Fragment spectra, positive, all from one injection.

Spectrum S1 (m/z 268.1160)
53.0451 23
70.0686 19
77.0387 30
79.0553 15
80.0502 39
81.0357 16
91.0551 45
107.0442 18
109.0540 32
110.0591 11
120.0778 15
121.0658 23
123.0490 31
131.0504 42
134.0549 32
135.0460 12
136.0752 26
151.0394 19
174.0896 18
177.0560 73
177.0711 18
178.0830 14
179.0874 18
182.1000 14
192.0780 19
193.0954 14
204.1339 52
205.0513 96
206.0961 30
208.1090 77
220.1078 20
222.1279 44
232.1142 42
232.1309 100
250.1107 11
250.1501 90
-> Precursor loses C5H8O4 to 136.0752. Fragments with one fitting formula: 91.0551 C7H7+, 80.0502 C5H6N+, 79.0553 C6H7+, 77.0387 C6H5+. RT = 10.1 min

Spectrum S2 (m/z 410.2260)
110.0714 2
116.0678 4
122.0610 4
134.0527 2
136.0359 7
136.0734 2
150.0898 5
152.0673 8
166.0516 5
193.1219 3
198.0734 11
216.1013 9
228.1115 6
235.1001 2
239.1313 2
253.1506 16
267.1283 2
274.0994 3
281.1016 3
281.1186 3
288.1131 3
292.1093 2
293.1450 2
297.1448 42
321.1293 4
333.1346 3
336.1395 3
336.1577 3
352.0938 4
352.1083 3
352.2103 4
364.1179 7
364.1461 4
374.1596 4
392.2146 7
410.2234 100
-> Precursor loses H2O to 392.2146. Fragments with one fitting formula: 122.0610 C7H8NO+. RT = 10.1 min

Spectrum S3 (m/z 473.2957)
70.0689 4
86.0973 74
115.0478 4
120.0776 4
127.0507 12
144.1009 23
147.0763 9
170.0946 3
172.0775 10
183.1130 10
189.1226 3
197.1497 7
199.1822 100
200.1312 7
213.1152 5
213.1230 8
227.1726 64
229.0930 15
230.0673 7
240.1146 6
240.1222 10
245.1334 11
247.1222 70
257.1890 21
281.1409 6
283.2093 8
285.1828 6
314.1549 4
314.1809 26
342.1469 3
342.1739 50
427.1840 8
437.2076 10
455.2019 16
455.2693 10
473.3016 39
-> Fragments with one fitting formula: 147.0763 C5H11N2O3+, 86.0973 C5H12N+. RT = 10.1 min

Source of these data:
Source given for the study: vinegar
Mass spectrometer: Agilent 5977B,  TripleTOF5600
Material: commercial vinegar
Dataset: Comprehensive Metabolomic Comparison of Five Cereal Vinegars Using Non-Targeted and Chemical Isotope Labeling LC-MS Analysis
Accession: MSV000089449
